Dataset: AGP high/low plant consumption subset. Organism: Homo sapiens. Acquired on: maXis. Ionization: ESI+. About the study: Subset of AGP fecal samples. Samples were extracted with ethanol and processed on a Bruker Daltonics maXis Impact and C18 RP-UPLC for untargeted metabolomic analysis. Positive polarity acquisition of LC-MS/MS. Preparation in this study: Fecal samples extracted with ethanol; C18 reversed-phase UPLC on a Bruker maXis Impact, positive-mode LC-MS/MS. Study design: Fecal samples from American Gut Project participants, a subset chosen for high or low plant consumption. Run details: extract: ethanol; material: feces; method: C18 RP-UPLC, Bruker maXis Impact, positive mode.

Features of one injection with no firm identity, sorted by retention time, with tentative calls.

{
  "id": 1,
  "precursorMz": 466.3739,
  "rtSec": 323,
  "data": [[255.2316, 999, "C16H31O2+"], [256.2336, 211], [257.2374, 22]]
}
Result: Tentatively CCCCCCCCCCCCCC(=O)OCCOCCOCCOCCOCCO or a related isomer (C24H48O7, [M+NH4]+).
Ranked candidates for C24H48O7 [M+NH4]+: CCCCCCCCCCCCCC(=O)OCCOCCOCCOCCOCCO (67%); not listed (33%)

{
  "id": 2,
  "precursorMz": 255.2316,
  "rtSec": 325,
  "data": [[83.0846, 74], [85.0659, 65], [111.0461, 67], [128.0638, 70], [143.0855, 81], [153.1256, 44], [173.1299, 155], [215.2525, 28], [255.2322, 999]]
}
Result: C16H31O2+; most likely C16H30O2 as [M+H]+. No structure assigned.

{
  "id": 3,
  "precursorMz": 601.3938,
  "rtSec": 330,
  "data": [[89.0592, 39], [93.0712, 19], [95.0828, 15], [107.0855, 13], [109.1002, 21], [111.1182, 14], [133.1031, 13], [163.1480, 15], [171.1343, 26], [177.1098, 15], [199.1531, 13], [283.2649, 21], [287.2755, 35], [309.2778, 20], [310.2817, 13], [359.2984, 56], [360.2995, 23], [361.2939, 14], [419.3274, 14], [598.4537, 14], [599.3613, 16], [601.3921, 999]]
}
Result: Ion formula probably C30H58NaO10+. This scan alone may not settle the call.

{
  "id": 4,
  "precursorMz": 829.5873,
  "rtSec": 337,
  "data": [[89.0590, 74, "C4H9O2+"], [133.0854, 102, "C6H13O3+"], [143.1059, 144, "C8H15O2+"], [177.1107, 63, "C8H17O4+"], [221.1376, 21], [227.2003, 214, "C14H27O2+"], [228.2056, 25], [283.2629, 999, "C18H35O2+"], [284.2657, 214], [285.2712, 23], [327.2897, 32], [825.5312, 23], [826.5265, 24], [829.5903, 26, "C42H85O15+ (precursor)"]]
}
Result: Tentatively CCCCCCCCCCCCCCCC(=O)OCCOCCOCCOCCOCCOCCOCCOCCOCCOCCOCCOCCOCCO or a related isomer (C42H84O15, [M+H]+).
Ranked candidates for C42H84O15 [M+H]+: CCCCCCCCCCCCCCCC(=O)OCCOCCOCCOCCOCCOCCOCCOCCOCCOCCOCCOCCOCCO (62%); not listed (38%)

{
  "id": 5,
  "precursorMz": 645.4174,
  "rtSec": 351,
  "data": [[275.1130, 14, "C12H19O7+"], [283.2647, 12], [284.2643, 13], [311.2938, 10, "C20H39O2+"], [319.1365, 10], [363.1645, 27, "C16H27O9+"], [364.1644, 6], [389.1787, 7, "C16H30NaO9+"], [407.1899, 13], [587.4125, 55], [588.4122, 19], [642.4247, 13], [643.4341, 11], [645.4187, 999, "C32H62NaO11+ (precursor)"]]
}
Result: [M+Na]+ of C32H62O11; probably CCCCCCCCCCCCCCCC(=O)OCCOCCOCCOCCOCCOCCOCCOCC(=O)O or a near isomer. Class: Carboxylic acids and derivatives.
Ranked candidates for C32H62O11 [M+Na]+: CCCCCCCCCCCCCCCC(=O)OCCOCCOCCOCCOCCOCCOCCOCC(=O)O (74%); not listed (26%)

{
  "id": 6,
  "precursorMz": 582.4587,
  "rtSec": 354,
  "data": [[89.0594, 30], [133.0853, 33], [283.2631, 999, "C18H35O2+"], [284.2665, 193], [565.4313, 55, "C30H61O9+ (loss of NH3)"], [582.4569, 31, "C30H64NO9+ (precursor)"]]
}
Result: [M+NH4]+ of C30H60O9; probably CCCCCCCCCCCCCCCC(=O)OCCOCCOCCOCCOCCOCCOCCO or a near isomer. Class: Fatty Acyls.
Ranked candidates for C30H60O9 [M+NH4]+: CCCCCCCCCCCCCCCC(=O)OCCOCCOCCOCCOCCOCCOCCO (75%); not listed (25%)

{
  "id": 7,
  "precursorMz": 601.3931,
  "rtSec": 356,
  "data": [[89.0586, 11, "C4H9O2+"], [95.0836, 5], [133.0843, 8], [275.1082, 8, "C10H20NaO7+"], [283.2641, 7], [284.2635, 8], [305.1595, 6, "C14H25O7+"], [311.2909, 27], [312.2969, 9], [319.1353, 26, "C12H24NaO8+"], [345.1516, 10, "C14H26NaO8+"], [363.1651, 25, "C16H27O9+"], [364.1645, 5], [543.3845, 44, "C28H56NaO8+ (loss of C2H2O2)"], [544.3921, 18], [557.3666, 10], [558.3734, 7], [598.4084, 8], [599.3979, 8], [601.3926, 999, "C30H58NaO10+ (precursor)"]]
}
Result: [M+Na]+ of C30H58O10; probably CCCCCCCCCCCCCCCC(=O)OCCOCCOCCOCCOCCOCCOCC(=O)O or a near isomer.
Ranked candidates for C30H58O10 [M+Na]+: CCCCCCCCCCCCCCCC(=O)OCCOCCOCCOCCOCCOCCOCC(=O)O (72%); not listed (28%)

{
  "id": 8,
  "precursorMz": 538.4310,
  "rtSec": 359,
  "data": [[89.0591, 28], [133.0853, 28], [283.2628, 999, "C18H35O2+"], [284.2659, 175], [311.2938, 37], [521.4059, 41, "C28H57O8+ (loss of NH3)"]]
}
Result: [M+NH4]+ of C28H56O8; probably CCCCCCCCCCCCCCCC(=O)OCCOCCOCCOCCOCCOCCO or a near isomer. Class: Fatty Acyls.
Ranked candidates for C28H56O8 [M+NH4]+: CCCCCCCCCCCCCCCC(=O)OCCOCCOCCOCCOCCOCCO (72%); not listed (28%)

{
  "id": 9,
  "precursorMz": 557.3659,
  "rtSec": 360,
  "data": [[81.0683, 7], [87.0461, 6], [89.0579, 14], [95.0837, 10], [103.0388, 8, "C4H7O3+"], [109.0999, 9], [133.0838, 9], [135.1138, 8], [144.0753, 8], [161.1324, 7, "C12H17+"], [275.1085, 30, "C10H20NaO7+"], [311.2943, 31, "C20H39O2+"], [312.2963, 15], [315.3007, 6], [319.1349, 75, "C12H24NaO8+"], [320.1410, 14], [499.3625, 44, "C28H51O7+ (loss of H3NaO2)"], [500.3688, 6], [513.3350, 21], [554.8552, 11], [555.3512, 8], [557.3663, 999, "C28H54NaO9+ (precursor)"]]
}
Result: Tentatively CCCCCCCCCCCCCCCC(=O)OCCOCCOCCOCCOCCOCC(=O)O or a related isomer (C28H54O9, [M+Na]+).
Ranked candidates for C28H54O9 [M+Na]+: CCCCCCCCCCCCCCCC(=O)OCCOCCOCCOCCOCCOCC(=O)O (67%); not listed (33%)

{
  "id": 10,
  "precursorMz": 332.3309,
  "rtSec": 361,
  "data": [[91.0539, 322, "C7H7+"], [92.0575, 14], [224.1262, 12], [227.2011, 7], [240.2694, 173], [241.2707, 12], [332.3305, 999, "C23H42N+ (precursor)"]]
}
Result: Tentatively Benzyl-dimethyl-tetradecylammonium, CCCCCCCCCCCCCC[N+](C)(C)Cc1ccccc1 or a related isomer (C23H42N, [M]+). This spectrum alone may not be enough to confirm it.
Ranked candidates for C23H42N [M]+: Benzyl-dimethyl-tetradecylammonium, CCCCCCCCCCCCCC[N+](C)(C)Cc1ccccc1 (56%); not listed (44%)

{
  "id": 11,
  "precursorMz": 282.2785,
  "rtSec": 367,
  "data": [[81.0678, 77], [83.0857, 153, "C6H11+ (loss of C12H25NO)"], [85.1008, 65, "C6H13+ (loss of C12H23NO)"], [95.0851, 46, "C7H11+ (loss of C11H25NO)"], [97.0655, 72, "C6H9O+ (loss of C12H27N)"], [97.1013, 179, "C7H13+ (loss of C11H23NO)"], [100.0740, 45], [109.1026, 50], [111.0811, 75, "C7H11O+ (loss of C11H25N)"], [111.1167, 95, "C8H15+ (loss of C10H21NO)"], [114.0890, 84], [121.1008, 60, "C9H13+ (loss of C9H23NO)"], [125.1329, 50, "C9H17+ (loss of C9H19NO)"], [128.1058, 53, "C7H14NO+ (loss of C11H22)"], [135.1145, 46], [137.1318, 61, "C10H17+ (loss of C8H19NO)"], [139.1120, 74, "C9H15O+ (loss of C9H21N)"], [142.1199, 57], [156.1395, 52], [247.2400, 164, "C18H31+ (loss of H2O + NH3)"], [265.2528, 208, "C18H33O+ (loss of NH3)"], [282.2796, 999, "C18H36NO+ (precursor)"]]
}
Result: C18H36NO+; most likely C18H35NO as [M+H]+. No structure assigned.

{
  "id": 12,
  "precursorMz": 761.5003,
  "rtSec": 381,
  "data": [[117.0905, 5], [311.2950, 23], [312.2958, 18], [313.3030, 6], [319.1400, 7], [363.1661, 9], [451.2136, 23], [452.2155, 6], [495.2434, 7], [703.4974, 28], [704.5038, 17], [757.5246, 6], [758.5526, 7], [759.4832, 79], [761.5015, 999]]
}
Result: Ion formula probably C38H74NaO13+.

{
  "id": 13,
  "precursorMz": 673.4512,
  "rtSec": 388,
  "data": [[171.1383, 24, "C10H19O2+"], [199.1716, 9], [227.2011, 20, "C14H27O2+"], [275.1064, 8], [311.2972, 16], [312.3006, 10], [313.2963, 6], [319.1418, 10], [363.1622, 52], [364.1646, 9], [407.1845, 14], [615.4438, 55], [616.4500, 17], [629.4275, 7], [673.4515, 999, "C34H66NaO11+ (precursor)"]]
}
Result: [M+Na]+ of C34H66O11; probably CCCCCCCCCCCCCCCCCC(=O)OCCOCCOCCOCCOCCOCCOCCOCC(=O)O or a near isomer.
Ranked candidates for C34H66O11 [M+Na]+: CCCCCCCCCCCCCCCCCC(=O)OCCOCCOCCOCCOCCOCCOCCOCC(=O)O (73%); not listed (27%)

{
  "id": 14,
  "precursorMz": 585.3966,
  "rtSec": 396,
  "data": [[227.2018, 7], [261.1291, 8, "C10H22NaO6+"], [275.1096, 19, "C10H20NaO7+"], [301.1217, 8], [311.2975, 10], [312.2984, 16], [313.3025, 5], [319.1347, 152, "C12H24NaO8+"], [320.1407, 22], [527.3922, 80], [528.3931, 25], [585.3974, 999, "C30H58NaO9+ (precursor)"]]
}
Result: [M+Na]+ of C30H58O9; probably CCCCCCCCCCCCCCCCCC(=O)OCCOCCOCCOCCOCCOCC(=O)O or a near isomer.
Ranked candidates for C30H58O9 [M+Na]+: CCCCCCCCCCCCCCCCCC(=O)OCCOCCOCCOCCOCCOCC(=O)O (71%); not listed (29%)

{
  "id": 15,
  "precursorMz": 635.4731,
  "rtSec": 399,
  "data": [[171.1376, 918, "C10H19O2+"], [172.1411, 96], [227.2003, 999, "C14H27O2+"], [228.2038, 133]]
}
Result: Tentatively CCCCCCCCCCCC(=O)OCCOCCOCCOCCOCCOCCOCCOC(=O)CCCCCCC or a related isomer (C34H66O10, [M+H]+).
Ranked candidates for C34H66O10 [M+H]+: CCCCCCCCCCCC(=O)OCCOCCOCCOCCOCCOCCOCCOC(=O)CCCCCCC (69%); not listed (31%)
